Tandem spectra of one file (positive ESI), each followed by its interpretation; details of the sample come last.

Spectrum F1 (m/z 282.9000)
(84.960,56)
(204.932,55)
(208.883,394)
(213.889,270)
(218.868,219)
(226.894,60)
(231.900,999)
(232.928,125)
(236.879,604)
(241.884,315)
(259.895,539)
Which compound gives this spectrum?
Likely inorganic or metal-containing ion. Confidence 0.80. It comes off at 469 s.

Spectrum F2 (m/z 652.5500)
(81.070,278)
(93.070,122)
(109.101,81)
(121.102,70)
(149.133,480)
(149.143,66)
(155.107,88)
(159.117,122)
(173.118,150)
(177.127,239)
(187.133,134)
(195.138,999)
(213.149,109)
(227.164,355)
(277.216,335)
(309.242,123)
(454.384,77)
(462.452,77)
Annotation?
Ranked ion formulas (unconfirmed): C39H74NO6+ 0.71. If right, neutral C39H70O6, [M+NH4]+. If C39H74NO6+: fragment formulas: 309.242 C19H33O3+, 277.216 C18H29O2+, 227.164 C13H23O3+, 213.149 C12H21O3+, 195.138 C12H19O2+, 187.133 C10H19O3+, 177.127 C12H17O+, 173.118 C9H17O3+, 159.117 C12H15+, 155.107 C9H15O2+, 149.133 C11H17+, 121.102 C9H13+, 109.101 C8H13+, 93.070 C7H9+, 81.070 C6H9+. It comes off at 381 s.

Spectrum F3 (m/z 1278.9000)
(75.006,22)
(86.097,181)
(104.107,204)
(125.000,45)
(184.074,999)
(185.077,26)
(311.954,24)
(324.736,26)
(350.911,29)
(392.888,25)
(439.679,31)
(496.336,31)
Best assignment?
Low-mass fragments fit 104.107 C5H14NO+, 86.097 C5H12N+. It comes off at 310 s.

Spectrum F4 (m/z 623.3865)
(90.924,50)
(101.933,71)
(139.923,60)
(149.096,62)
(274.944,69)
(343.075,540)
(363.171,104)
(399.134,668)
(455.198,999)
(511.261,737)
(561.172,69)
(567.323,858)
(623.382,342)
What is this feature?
Losses from the precursor: C4H8 to 567.323. Ranked ion formulas (unconfirmed): C38H56O5P+ 0.10. It comes off at 421 s.

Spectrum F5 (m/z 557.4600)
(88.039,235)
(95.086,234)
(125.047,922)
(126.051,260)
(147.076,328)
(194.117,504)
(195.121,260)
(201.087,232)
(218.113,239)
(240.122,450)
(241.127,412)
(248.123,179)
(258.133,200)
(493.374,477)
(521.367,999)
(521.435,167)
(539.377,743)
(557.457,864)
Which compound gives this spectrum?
Low-mass fragments fit 95.086 C7H11+, 88.039 C3H6NO2+. It comes off at 313 s.

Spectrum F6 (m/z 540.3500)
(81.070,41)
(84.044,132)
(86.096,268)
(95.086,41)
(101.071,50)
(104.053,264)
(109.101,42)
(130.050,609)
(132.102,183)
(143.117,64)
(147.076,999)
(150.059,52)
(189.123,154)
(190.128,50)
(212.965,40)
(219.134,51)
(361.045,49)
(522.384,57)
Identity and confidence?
C28H50N3O5S+; most likely C28H49N3O5S as [M+H]+. No structure assigned. Likely class: Carboxylic acids and derivatives. Confidence 0.87. It comes off at 321 s.
Assigned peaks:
- 81.070: C6H9+
- 84.044: C4H6NO+
- 86.096: C5H12N+
- 95.086: C7H11+
- 101.071: C4H9N2O+
- 104.053: C4H10NS+
- 109.101: C8H13+
- 130.050: C5H8NO3+
- 132.102: C6H14NO2+
- 143.117: C7H15N2O+
- 147.076: C5H11N2O3+
- 150.059: C5H12NO2S+
- 189.123: C8H17N2O3+
- 219.134: C9H19N2O4+
Chance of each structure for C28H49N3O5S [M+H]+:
- CCCCCC=CCC=CCCCCCCCC(=O)NC(CCSC)C(=O)NC(CCC(N)=O)C(=O)O (in silico), p=21%
- not listed, p=79%

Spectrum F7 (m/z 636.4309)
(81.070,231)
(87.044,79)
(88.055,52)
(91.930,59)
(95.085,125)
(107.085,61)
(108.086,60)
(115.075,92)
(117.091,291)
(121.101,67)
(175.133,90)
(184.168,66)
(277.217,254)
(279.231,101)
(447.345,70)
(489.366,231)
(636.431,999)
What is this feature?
Low-mass fragments fit 121.101 C9H13+, 107.085 C8H11+, 95.085 C7H11+, 87.044 C4H7O2+, 81.070 C6H9+. It comes off at 347 s.

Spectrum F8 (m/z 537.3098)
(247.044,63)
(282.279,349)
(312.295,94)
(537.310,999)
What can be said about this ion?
Tentative composition C31H47NaO4P+. Another ion of the same compound would help confirm this. It comes off at 353 s.

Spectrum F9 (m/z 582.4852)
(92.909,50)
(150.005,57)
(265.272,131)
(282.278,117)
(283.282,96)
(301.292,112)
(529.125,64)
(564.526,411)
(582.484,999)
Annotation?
The ion is C36H65NNaO3+. Another ion of the same compound would help confirm this. It comes off at 403 s.

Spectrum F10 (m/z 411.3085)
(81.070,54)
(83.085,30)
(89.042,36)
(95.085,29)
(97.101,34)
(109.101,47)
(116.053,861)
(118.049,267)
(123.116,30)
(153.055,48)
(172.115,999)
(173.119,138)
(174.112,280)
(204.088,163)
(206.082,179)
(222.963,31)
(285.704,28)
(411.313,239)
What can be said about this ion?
Tentative composition C22H44NaO5+. Another ion of the same compound would help confirm this. Much of the strong signal is not assigned to this ion. It comes off at 348 s.

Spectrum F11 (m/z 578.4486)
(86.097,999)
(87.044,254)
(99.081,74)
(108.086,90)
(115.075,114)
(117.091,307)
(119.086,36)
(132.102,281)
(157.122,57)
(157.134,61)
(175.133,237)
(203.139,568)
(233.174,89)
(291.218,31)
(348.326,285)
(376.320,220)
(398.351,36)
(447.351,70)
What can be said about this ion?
Low-mass fragments fit 87.044 C4H7O2+, 86.097 C5H12N+. It comes off at 338 s.

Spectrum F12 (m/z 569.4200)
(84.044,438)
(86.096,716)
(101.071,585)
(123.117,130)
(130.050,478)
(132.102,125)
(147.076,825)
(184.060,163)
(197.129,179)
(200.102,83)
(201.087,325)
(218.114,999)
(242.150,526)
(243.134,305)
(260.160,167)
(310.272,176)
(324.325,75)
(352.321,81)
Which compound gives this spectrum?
Low-mass fragments fit 130.050 C5H8NO3+, 123.117 C9H15+, 101.071 C4H9N2O+, 86.096 C5H12N+, 84.044 C4H6NO+. It comes off at 326 s.

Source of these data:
Source: Zea mays
Acquired on: Q-Exactive
Preparation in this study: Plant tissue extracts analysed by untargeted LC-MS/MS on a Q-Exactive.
Sample metadata: time: time point T2; material: seed; treatment: uninoculated control
Study: Corn Time Laps II
